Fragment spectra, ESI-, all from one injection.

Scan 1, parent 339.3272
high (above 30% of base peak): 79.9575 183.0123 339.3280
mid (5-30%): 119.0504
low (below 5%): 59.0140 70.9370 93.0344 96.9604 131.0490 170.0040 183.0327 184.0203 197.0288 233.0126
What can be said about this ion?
Tentative composition C22H43O2-. The spectrum may be mixed. Eluted at 53 s. CE 77.

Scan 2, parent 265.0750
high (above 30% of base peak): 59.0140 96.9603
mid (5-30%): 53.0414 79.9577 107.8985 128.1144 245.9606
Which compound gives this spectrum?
Tentative composition C10H17O6S-. A better scan would help confirm this. Eluted at 54 s. CE 77.
Assigned peaks: 59.0140 = C2H3O2-; 96.9603 = HO4S-

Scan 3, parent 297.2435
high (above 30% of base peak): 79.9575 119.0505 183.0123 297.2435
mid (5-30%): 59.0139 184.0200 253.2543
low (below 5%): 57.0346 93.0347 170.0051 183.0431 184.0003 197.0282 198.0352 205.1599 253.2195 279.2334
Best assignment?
C18H33O3-; most likely C18H34O3 as [M-H]-. No structure assigned. The spectrum may be mixed. Eluted at 52 s. CE 77.

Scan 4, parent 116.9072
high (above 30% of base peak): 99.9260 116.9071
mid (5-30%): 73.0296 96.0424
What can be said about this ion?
Tentative composition CCl3-. Eluted at 56 s. CE 77.

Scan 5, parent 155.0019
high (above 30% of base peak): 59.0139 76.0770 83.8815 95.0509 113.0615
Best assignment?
Tentative composition C3H7O5S-. A better scan would help confirm this. Eluted at 60 s. CE 77.

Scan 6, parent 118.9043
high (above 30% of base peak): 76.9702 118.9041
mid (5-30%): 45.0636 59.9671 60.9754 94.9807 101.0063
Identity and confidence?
Reads as inorganic or metal-containing ion. Eluted at 55 s. CE 77.

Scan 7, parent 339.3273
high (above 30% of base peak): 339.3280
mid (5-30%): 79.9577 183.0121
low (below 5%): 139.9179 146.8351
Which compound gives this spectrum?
Composition C22H43O2-; not identified further. Eluted at 57 s. CE 77.

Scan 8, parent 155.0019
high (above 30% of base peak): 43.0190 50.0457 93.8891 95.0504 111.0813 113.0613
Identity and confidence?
Tentative composition C3H7O5S-. A better scan would help confirm this. Much of the strong signal is not assigned to this ion. Eluted at 56 s. CE 77.

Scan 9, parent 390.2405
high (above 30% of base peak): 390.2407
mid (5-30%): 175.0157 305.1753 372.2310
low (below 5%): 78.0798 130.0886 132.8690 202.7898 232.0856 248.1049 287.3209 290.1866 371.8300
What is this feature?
C21H32N3O4-; most likely C21H33N3O4 as [M-H]-. No structure assigned. Eluted at 53 s. CE 77.

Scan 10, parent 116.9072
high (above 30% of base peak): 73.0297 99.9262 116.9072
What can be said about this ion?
Composition CCl3-; not identified further. Eluted at 59 s. CE 77.

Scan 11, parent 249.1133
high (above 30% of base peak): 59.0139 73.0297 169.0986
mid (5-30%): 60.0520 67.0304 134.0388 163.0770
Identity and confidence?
Tentative composition C14H17O4-. Much of the strong signal is not assigned to this ion. The spectrum may be mixed. Eluted at 59 s. CE 77.

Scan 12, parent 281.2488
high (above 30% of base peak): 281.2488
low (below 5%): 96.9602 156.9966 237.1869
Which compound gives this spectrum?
Composition C18H33O2-; not identified further. May be an in-source fragment. Eluted at 53 s. CE 77.

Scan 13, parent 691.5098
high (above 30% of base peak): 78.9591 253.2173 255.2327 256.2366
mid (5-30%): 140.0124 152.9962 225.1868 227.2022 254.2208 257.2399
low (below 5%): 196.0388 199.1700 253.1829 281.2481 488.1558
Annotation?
Probably PE 32:0, C37H74NO8P, as [M-H]-. The selected precursor is its M+1 isotope peak. Eluted at 61 s. CE 77.

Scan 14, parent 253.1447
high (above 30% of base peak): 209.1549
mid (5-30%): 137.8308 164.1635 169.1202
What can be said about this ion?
C14H21O4-; most likely C14H22O4 as [M-H]-. No structure assigned. The spectrum may be mixed. Eluted at 59 s. CE 77.
Chance of each structure for C14H22O4 [M-H]-: 36% C=C1C(=O)OC(CCCCCCCC)C1C(=O)O; 4% 4-methyl-2-octyl-5-oxo-2H-furan-3-carboxylic acid, CCCCCCCCC1OC(=O)C(C)=C1C(=O)O; 60% none of these
Assigned peaks: 209.1549 = C13H21O2- (CO2 lost)

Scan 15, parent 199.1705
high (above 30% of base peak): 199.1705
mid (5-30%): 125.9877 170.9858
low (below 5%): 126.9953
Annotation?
Composition C12H23O2-; not identified further. Eluted at 55 s. CE 77.

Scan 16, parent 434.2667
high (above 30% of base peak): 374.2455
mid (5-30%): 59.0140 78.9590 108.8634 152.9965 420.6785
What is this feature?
Tentative composition C23H36N3O5-. A better scan would help confirm this. Eluted at 53 s. CE 77.
Assigned peaks: 59.0140 = C2H3O2-; 374.2455 = C21H32N3O3- (C2H4O2 lost)

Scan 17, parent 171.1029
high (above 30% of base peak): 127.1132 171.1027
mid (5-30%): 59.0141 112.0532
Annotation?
C9H15O3-; most likely C9H16O3 as [M-H]-. No structure assigned. The spectrum may be mixed. Eluted at 58 s. CE 77.
Assigned peaks: 59.0141 = C2H3O2-; 127.1132 = C8H15O- (CO2 lost); 171.1027 = C9H15O3- (precursor)

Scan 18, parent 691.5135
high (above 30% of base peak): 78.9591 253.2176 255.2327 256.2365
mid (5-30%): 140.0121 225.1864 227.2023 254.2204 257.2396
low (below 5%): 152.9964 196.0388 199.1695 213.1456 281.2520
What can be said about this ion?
Probably PE 32:0, C37H74NO8P, as [M-H]-. The selected precursor is its M+1 isotope peak. Eluted at 61 s. CE 77.

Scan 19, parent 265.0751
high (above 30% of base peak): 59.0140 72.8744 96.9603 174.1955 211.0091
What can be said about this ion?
Composition C10H17O6S-; not identified further. A better scan would help confirm this. Eluted at 58 s. CE 77.
Assigned peaks: 59.0140 = C2H3O2-; 96.9603 = HO4S-

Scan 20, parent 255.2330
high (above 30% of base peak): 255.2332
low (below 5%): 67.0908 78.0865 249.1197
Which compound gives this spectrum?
Composition C16H31O2-; not identified further. May be an in-source fragment. Eluted at 61 s. CE 77.

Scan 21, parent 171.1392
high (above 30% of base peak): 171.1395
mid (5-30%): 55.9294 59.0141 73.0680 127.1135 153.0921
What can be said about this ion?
C10H19O2-; most likely C10H20O2 as [M-H]-. No structure assigned. Eluted at 59 s. CE 77.

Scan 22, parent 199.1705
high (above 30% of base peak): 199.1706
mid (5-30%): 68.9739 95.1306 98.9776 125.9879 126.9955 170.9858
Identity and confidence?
Composition C12H23O2-; not identified further. Eluted at 59 s. CE 77.

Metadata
Organism: Escherichia coli
Instrument: Thermo Orbitrap Exploris 240
Time: 2 h
Material: bacterial cell pellet
Dose: 4x MIC
Strain: clinical isolate
Title: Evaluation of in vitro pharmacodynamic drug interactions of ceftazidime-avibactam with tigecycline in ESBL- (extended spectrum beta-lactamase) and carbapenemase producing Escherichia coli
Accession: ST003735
